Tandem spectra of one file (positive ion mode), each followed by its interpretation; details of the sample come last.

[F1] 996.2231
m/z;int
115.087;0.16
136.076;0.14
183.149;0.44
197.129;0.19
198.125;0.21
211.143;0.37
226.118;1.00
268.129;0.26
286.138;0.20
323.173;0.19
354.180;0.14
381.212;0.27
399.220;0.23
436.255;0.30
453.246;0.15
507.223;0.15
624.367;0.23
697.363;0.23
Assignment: Fragments with one fitting formula: 136.076 C8H10NO+, 115.087 C5H11N2O+. No formula scored well. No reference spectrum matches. Eluted at 5.2 min.

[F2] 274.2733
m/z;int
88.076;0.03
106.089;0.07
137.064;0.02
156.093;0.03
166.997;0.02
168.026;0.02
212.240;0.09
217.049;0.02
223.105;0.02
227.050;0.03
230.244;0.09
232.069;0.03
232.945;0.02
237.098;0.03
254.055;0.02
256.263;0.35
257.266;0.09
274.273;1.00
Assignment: Ion formula probably C16H36NO2+. Eluted at 5.3 min.
Fragment ions: m/z 274.273 C16H36NO2+ (precursor); m/z 256.263 C16H34NO+ (H2O lost); m/z 88.076 C4H10NO+
Possible structures (probability): Palmitic acid, CCCCCCCCCCCCCCCC(=O)O as [M+NH4]+ (23%); Lauryldiethanolamine, CCCCCCCCCCCCN(CCO)CCO as [M+H]+ (7%); none of these (70%)

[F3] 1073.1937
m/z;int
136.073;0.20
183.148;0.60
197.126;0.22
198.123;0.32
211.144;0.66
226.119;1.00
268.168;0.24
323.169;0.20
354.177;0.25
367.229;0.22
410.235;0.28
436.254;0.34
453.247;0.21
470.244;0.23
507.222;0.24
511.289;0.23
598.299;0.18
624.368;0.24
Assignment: No formula scored well. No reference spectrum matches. Eluted at 5.4 min.

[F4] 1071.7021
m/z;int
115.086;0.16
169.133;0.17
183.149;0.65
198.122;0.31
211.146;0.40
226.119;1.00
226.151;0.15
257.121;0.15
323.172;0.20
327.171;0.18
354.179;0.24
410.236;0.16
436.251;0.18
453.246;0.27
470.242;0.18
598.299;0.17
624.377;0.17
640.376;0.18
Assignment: Fragments with one fitting formula: 115.086 C5H11N2O+. No formula scored well. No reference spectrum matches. Eluted at 5.4 min.

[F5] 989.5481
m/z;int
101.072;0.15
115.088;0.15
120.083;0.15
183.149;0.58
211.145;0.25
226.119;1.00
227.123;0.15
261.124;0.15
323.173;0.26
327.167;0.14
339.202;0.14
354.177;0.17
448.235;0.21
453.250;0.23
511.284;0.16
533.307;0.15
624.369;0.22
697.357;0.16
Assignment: No formula scored well. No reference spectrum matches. Eluted at 5.4 min.

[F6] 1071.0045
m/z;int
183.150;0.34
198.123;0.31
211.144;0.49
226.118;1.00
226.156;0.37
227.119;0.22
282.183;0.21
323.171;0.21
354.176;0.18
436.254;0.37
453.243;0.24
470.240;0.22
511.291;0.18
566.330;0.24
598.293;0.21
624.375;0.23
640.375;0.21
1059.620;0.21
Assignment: Ion formula probably C69H132NO6+. Much of the strong signal is not assigned to this ion. Eluted at 5.5 min.

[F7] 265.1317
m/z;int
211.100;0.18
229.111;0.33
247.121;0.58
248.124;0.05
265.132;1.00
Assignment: Mass differences fit H2O to 247.121, 2 H2O to 229.111, 3 H2O to 211.100. Ranked ion formulas (unconfirmed): C10H22N2O4P+, score 0.13. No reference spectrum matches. Eluted at 6.1 min.

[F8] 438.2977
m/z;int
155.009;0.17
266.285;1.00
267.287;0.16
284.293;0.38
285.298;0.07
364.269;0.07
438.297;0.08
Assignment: Likely the lipid LPE O-16:1 (C21H44NO6P, [M+H]+). This scan alone may not settle the call. Eluted at 6.6 min.
Fragment ions: m/z 438.297 C21H45NO6P+ (precursor); m/z 266.285 C18H36N+

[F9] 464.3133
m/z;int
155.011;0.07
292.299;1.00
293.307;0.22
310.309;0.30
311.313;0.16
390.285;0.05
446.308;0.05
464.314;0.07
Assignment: Likely the lipid LPE O-18:2 (C23H46NO6P, [M+H]+). This scan alone may not settle the call. Eluted at 6.8 min.
Fragment ions: m/z 464.314 C23H47NO6P+ (precursor); m/z 310.309 C20H40NO+; m/z 292.299 C20H38N+; m/z 155.011 C3H8O5P+

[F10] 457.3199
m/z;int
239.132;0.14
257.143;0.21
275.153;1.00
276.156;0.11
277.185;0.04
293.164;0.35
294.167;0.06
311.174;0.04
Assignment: Ranked ion formulas (unconfirmed): C24H46N2O4P+, score 0.09. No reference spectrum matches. Eluted at 7.0 min.

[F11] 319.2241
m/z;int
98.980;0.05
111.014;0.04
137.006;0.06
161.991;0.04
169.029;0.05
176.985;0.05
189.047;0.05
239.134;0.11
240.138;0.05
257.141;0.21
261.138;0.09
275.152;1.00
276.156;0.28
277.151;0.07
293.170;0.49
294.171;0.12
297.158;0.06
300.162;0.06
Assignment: Ion formula probably C18H32NaO3+. This ion alone may not settle the call. Much of the strong signal is not assigned to this ion. Eluted at 7.0 min.

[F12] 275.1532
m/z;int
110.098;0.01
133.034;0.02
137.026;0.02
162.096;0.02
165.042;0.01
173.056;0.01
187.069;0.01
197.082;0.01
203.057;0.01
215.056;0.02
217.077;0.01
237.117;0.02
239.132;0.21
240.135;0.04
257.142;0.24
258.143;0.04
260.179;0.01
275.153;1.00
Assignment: Mass differences fit H2O to 257.142, 2 H2O to 239.132. No formula scored well. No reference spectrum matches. Eluted at 7.0 min.

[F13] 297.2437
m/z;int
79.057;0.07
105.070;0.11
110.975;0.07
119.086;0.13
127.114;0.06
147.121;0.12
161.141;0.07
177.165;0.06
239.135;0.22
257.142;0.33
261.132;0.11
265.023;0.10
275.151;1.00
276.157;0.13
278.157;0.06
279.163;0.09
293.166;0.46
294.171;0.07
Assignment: Ion formula probably C18H33O3+. This scan alone may not settle the call. Much of the strong signal is not assigned to this ion. Eluted at 7.0 min.

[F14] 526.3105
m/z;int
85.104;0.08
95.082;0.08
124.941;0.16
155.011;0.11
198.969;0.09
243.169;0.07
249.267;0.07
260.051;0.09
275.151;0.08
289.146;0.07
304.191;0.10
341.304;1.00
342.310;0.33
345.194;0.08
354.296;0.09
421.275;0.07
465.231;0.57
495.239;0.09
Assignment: Composition C24H49NO9P+; not identified further. This scan alone may not settle the call. Eluted at 7.1 min.

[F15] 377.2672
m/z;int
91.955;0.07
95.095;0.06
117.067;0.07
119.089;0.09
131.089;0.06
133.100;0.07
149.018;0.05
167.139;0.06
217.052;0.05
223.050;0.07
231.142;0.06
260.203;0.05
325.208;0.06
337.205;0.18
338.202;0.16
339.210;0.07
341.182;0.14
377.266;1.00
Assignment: Composition C21H38NaO4+; not identified further. This ion alone may not settle the call. Eluted at 7.6 min.

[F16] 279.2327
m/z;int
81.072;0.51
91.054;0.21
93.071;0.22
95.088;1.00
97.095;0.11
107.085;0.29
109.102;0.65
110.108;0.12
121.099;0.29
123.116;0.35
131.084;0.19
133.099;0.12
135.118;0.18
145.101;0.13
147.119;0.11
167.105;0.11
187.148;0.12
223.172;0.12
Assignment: Composition C18H31O2+; not identified further. This scan alone may not settle the call. Much of the strong signal is not assigned to this ion. Eluted at 7.7 min.

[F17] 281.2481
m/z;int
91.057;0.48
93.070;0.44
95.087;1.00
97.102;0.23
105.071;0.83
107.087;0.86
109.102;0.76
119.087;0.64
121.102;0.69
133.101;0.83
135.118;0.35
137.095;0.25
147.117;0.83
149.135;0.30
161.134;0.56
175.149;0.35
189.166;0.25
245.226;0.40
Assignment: Composition C18H33O2+; not identified further. This scan alone may not settle the call. Eluted at 8.1 min.
Fragment ions: m/z 245.226 C18H29+ (2 H2O lost); m/z 147.117 C11H15+; m/z 135.118 C10H15+; m/z 133.101 C10H13+; m/z 121.102 C9H13+; m/z 119.087 C9H11+; m/z 109.102 C8H13+; m/z 97.102 C7H13+; m/z 93.070 C7H9+

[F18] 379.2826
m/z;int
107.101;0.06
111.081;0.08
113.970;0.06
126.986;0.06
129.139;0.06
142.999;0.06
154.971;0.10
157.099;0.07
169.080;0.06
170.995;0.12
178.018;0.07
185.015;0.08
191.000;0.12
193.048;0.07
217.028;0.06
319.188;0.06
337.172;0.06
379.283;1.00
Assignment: Ion formula probably C21H40NaO4+. This ion alone may not settle the call. Eluted at 8.1 min.

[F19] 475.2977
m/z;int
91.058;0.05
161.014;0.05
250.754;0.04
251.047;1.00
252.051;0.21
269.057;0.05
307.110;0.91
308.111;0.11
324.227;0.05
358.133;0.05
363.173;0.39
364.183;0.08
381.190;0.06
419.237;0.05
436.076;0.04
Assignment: C28H44O4P+; most likely C28H43O4P as [M+H]+. No structure assigned. Likely class: Organic phosphoric acids and derivatives. Eluted at 8.2 min.
Fragment ions: m/z 419.237 C24H36O4P+ (C4H8 lost); m/z 363.173 C20H28O4P+; m/z 307.110 C16H20O4P+; m/z 251.047 C12H12O4P+
Possible structures for C28H43O4P [M+H]+ (probability): bis(2,4-ditert-butylphenyl) hydrogen phosphate, CC(C)(C)c1ccc(OP(=O)(O)Oc2ccc(C(C)(C)C)cc2C(C)(C)C)c(C(C)(C)C)c1 (30%); bis(2,6-ditert-butylphenyl) hydrogen phosphate, CC(C)(C)c1cccc(C(C)(C)C)c1OP(=O)(O)Oc1c(C(C)(C)C)cccc1C(C)(C)C (7%); CC(C)(C)CC(C)(C)c1ccc(OP(=O)(O)Oc2ccc(C(C)(C)CC(C)(C)C)cc2)cc1 (4%); bis(3,5-ditert-butylphenyl) hydrogen phosphate, CC(C)(C)c1cc(OP(=O)(O)Oc2cc(C(C)(C)C)cc(C(C)(C)C)c2)cc(C(C)(C)C)c1 (3%); none of these (56%)

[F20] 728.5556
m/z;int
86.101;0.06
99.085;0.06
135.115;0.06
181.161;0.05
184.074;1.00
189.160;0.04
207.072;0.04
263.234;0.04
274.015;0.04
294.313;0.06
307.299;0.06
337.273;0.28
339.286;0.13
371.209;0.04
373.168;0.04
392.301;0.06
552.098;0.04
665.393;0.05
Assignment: Composition C41H79NO7P+; not identified further. Likely class: Glycerophospholipids. This scan alone may not settle the call. Eluted at 8.4 min.
Fragment ions: m/z 337.273 C21H37O3+; m/z 307.299 C21H39O+; m/z 184.074 C5H15NO4P+

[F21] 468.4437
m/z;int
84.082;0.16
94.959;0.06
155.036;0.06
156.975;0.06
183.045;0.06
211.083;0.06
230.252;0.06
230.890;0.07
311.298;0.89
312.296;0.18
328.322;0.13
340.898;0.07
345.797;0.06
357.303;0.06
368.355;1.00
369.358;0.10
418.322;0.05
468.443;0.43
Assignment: Composition C29H58NO3+; not identified further. This scan alone may not settle the call. Eluted at 8.5 min.

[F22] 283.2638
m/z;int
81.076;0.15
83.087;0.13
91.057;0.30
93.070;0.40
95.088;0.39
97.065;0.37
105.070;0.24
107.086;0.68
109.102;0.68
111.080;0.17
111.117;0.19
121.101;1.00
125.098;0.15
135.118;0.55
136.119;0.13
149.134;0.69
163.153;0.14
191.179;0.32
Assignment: C18H35O2+; most likely C18H34O2 as [M+H]+. No structure assigned. Eluted at 8.5 min.
Fragment ions: m/z 149.134 C11H17+; m/z 121.101 C9H13+; m/z 111.117 C8H15+; m/z 111.080 C7H11O+; m/z 109.102 C8H13+; m/z 107.086 C8H11+; m/z 105.070 C8H9+; m/z 97.065 C6H9O+; m/z 93.070 C7H9+; m/z 83.087 C6H11+

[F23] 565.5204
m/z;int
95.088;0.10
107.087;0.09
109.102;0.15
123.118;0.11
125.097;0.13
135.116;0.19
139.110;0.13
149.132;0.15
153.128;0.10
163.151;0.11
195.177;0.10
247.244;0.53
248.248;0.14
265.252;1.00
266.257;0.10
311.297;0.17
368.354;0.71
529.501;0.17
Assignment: Composition C36H69O4+; not identified further. Likely class: Fatty Acyls. This scan alone may not settle the call. Eluted at 8.6 min.
Fragment ions: m/z 529.501 C36H65O2+ (2 H2O lost); m/z 311.297 C20H39O2+; m/z 265.252 C18H33O+; m/z 153.128 C10H17O+; m/z 149.132 C11H17+; m/z 135.116 C10H15+; m/z 125.097 C8H13O+; m/z 109.102 C8H13+

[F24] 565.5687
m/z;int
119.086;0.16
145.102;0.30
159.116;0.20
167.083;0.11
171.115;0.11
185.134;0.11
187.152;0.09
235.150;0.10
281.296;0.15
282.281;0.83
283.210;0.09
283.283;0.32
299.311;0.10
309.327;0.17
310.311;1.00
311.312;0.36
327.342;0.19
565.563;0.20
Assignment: Ion formula probably C36H73N2O2+. This scan alone may not settle the call. Eluted at 9.1 min.
Fragment ions: m/z 565.563 C36H73N2O2+ (precursor); m/z 310.311 C20H40NO+; m/z 309.327 C20H41N2+; m/z 282.281 C18H36NO+; m/z 281.296 C18H37N2+; m/z 145.102 C11H13+; m/z 119.086 C9H11+
Possible structures for C36H72N2O2 [M+H]+ (probability): N-[2-(hexadecanoylamino)ethyl]octadecanamide, CCCCCCCCCCCCCCCCCC(=O)NCCNC(=O)CCCCCCCCCCCCCCC (15%); N-[4-(hexadecanoylamino)butyl]hexadecanamide, CCCCCCCCCCCCCCCC(=O)NCCCCNC(=O)CCCCCCCCCCCCCCC (8%); none of these (77%)

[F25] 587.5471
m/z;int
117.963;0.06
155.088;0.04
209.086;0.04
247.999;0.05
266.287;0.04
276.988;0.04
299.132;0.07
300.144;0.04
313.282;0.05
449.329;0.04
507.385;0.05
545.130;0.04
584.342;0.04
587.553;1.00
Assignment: Ion formula probably C36H72N2NaO2+. This ion alone may not settle the call. Eluted at 9.2 min.

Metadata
Organism: Homo sapiens
MS platform: maXis
Clinical group: healthy
Extract: methanol-water (4:1)
Method: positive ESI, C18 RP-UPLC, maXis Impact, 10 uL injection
Material: breast milk
